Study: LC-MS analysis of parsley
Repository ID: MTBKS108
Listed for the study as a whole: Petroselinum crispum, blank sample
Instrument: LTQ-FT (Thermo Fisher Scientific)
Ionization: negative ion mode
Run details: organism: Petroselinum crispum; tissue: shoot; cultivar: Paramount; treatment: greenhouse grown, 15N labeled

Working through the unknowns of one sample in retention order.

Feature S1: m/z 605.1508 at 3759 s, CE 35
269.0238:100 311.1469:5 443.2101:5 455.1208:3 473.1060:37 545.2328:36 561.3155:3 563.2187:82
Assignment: Ion formula probably C28H29O15-. A better scan would help confirm this.

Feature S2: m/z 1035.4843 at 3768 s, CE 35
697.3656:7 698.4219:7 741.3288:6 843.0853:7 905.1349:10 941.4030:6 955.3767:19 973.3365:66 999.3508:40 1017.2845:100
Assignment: Ion formula probably C49H81O19P2-. Much of the strong signal is not assigned to this ion.

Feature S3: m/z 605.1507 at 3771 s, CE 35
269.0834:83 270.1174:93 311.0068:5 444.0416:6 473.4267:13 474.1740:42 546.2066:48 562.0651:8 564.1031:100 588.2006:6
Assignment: Ion formula probably C28H29O15-. Much of the strong signal is not assigned to this ion.
